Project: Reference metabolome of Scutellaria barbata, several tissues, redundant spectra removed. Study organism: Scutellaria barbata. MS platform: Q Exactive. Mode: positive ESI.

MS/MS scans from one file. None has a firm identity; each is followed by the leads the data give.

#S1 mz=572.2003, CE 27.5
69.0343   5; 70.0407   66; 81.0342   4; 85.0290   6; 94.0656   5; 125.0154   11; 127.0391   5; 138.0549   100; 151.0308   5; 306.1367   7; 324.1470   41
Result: Tentatively CC(C)(COC1OC(COC(=O)CC(=O)O)C(O)C(O)C1O)C(O)(CCc1ccc(Cl)cc1)Cn1cncn1 or a related isomer (C25H34ClN3O10, [M+H]+). Likely class: Benzene and substituted derivatives.
Ranked candidates for C25H34ClN3O10 [M+H]+: CC(C)(COC1OC(COC(=O)CC(=O)O)C(O)C(O)C1O)C(O)(CCc1ccc(Cl)cc1)Cn1cncn1 (40%); not listed (60%)
Annotated peaks: 69.0343 C4H5O+; 81.0342 C5H5O+; 85.0290 C4H5O2+; 94.0656 C6H8N+; 125.0154 C7H6Cl+; 127.0391 C6H7O3+; 138.0549 C7H8NO2+; 151.0308 C9H8Cl+; 306.1367 C16H21ClN3O+; 324.1470 C16H23ClN3O2+

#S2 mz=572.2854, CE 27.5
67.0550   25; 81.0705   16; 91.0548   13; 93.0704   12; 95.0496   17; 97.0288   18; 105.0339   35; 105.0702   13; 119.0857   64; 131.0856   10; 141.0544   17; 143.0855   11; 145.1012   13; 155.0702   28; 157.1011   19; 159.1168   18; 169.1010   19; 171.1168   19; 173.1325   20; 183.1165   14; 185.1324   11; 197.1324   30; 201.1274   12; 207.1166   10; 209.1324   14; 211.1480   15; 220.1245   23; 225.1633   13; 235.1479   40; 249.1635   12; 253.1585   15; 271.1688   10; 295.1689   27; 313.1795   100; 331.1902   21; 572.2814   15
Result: Likely formula C31H38O9 ([M+NH4]+, ion C31H42NO9+).
Ranked candidates for C31H38O9 [M+NH4]+: CC(=O)OC1C(OC(C)=O)C2(C)OC3(CCC2(C)C2C(OC(=O)c4ccccc4)CC=C(C)C12C)COC(=O)C3 (20%); CC(=O)OC1C(OC(C)=O)C2(C)OC3(COC(=O)C3)CC(OC(=O)c3ccccc3)C2(C)C2CCC=C(C)C12C (5%); not listed (75%)
Annotated peaks: 67.0550 C5H7+; 81.0705 C6H9+; 91.0548 C7H7+; 93.0704 C7H9+; 95.0496 C6H7O+; 97.0288 C5H5O2+; 105.0339 C7H5O+; 105.0702 C8H9+; 119.0857 C9H11+; 131.0856 C10H11+; 141.0544 C7H9O3+; 143.0855 C11H11+; 145.1012 C11H13+; 155.0702 C8H11O3+; 157.1011 C12H13+; 159.1168 C12H15+; 169.1010 C13H13+; 171.1168 C13H15+; 173.1325 C13H17+; 183.1165 C14H15+; 185.1324 C14H17+; 197.1324 C15H17+; 201.1274 C14H17O+; 207.1166 C16H15+; 209.1324 C16H17+; 211.1480 C16H19+; 220.1245 C17H16+•; 225.1633 C17H21+; 235.1479 C18H19+; 249.1635 C19H21+; 253.1585 C18H21O+; 271.1688 C18H23O2+; 295.1689 C20H23O2+; 313.1795 C20H25O3+; 331.1902 C20H27O4+; 572.2814 C31H42NO9+ (precursor)

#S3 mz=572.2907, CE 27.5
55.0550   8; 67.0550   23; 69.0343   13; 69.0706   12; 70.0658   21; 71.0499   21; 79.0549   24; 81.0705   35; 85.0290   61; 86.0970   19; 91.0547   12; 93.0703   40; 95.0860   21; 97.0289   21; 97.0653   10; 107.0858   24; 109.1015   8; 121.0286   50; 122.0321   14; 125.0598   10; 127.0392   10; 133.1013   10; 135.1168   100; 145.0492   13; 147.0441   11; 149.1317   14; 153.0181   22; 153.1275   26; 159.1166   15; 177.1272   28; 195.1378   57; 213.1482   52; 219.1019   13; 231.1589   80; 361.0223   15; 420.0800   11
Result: Formula candidates: C24H46NO14+ (85% of fragment height). Under C24H46NO14+: fragments: 231.1589 C12H23O4+, 219.1019 C13H15O3+, 213.1482 C12H21O3+, 195.1378 C12H19O2+, 177.1272 C12H17O+, 159.1166 C12H15+, 153.1275 C10H17O+, 153.0181 C7H5O4+, 147.0441 C9H7O2+, 145.0492 C6H9O4+, 135.1168 C10H15+, 133.1013 C10H13+, 127.0392 C6H7O3+, 125.0598 C7H9O2+, 121.0286 C7H5O2+, 109.1015 C8H13+, 107.0858 C8H11+, 97.0653 C6H9O+, 97.0289 C5H5O2+, 95.0860 C7H11+, 93.0703 C7H9+, 91.0547 C7H7+, 85.0290 C4H5O2+, 81.0705 C6H9+, 79.0549 C6H7+, 71.0499 C4H7O+, 69.0706 C5H9+, 69.0343 C4H5O+, 67.0550 C5H7+, 55.0550 C4H7+.

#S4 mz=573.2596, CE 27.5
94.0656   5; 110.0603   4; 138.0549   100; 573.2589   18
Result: Low-mass fragments fit 138.0549 C7H8NO2+, 94.0656 C6H8N+. Formula candidates: C33H37N2O7+ (93% of fragment height).

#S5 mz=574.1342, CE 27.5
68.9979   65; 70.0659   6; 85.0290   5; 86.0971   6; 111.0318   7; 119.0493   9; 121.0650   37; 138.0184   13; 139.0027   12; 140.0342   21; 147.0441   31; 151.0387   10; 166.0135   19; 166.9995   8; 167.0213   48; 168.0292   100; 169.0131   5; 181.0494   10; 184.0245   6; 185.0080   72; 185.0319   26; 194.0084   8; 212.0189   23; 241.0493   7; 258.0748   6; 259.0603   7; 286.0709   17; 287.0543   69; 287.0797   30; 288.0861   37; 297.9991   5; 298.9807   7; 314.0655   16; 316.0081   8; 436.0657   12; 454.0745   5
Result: Low-mass fragments fit 140.0342 C6H6NO3+, 121.0650 C8H9O+, 86.0971 C5H12N+.

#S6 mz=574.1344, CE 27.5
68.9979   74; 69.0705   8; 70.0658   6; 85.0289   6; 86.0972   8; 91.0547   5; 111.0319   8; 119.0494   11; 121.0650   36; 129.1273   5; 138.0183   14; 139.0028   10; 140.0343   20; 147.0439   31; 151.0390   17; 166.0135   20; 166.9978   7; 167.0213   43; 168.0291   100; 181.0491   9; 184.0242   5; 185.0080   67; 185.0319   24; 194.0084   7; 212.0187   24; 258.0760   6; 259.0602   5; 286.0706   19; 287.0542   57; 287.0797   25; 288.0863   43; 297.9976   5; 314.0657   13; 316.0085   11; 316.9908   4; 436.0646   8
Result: Low-mass fragments fit 140.0343 C6H6NO3+, 138.0183 C6H4NO3+, 121.0650 C8H9O+, 91.0547 C7H7+, 85.0289 C4H5O2+, 70.0658 C4H8N+, 69.0705 C5H9+.

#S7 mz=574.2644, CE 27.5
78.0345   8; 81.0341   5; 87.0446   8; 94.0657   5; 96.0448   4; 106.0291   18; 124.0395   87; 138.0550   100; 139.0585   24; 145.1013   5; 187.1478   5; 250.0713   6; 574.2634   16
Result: Tentative composition C30H40NO10+.
Ranked candidates for C30H39NO10 [M+H]+: CC(=O)OCC12C(OC(C)=O)CC(C)C(C)(C3OC4OCC(OC(=O)c5cccnc5)C4C3O)C1CCCC21CO1 (38%); not listed (62%)
Annotated peaks: 78.0345 C5H4N+; 81.0341 C5H5O+; 87.0446 C4H7O2+; 94.0657 C6H8N+; 96.0448 C5H6NO+; 106.0291 C6H4NO+; 124.0395 C6H6NO2+; 138.0550 C7H8NO2+; 145.1013 C11H13+; 187.1478 C14H19+; 250.0713 C12H12NO5+; 574.2634 C30H40NO10+ (precursor)

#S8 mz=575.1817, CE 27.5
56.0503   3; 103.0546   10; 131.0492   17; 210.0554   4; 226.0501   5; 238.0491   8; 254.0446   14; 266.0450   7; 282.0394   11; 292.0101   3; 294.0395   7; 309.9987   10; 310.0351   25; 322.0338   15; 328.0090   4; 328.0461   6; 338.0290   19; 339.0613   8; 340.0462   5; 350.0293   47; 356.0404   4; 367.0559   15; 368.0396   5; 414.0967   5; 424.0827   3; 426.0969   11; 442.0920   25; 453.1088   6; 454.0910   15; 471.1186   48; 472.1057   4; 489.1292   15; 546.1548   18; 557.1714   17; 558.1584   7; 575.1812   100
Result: Losses from the precursor: H2O to 557.1714. Low-mass fragments fit 103.0546 C8H7+.
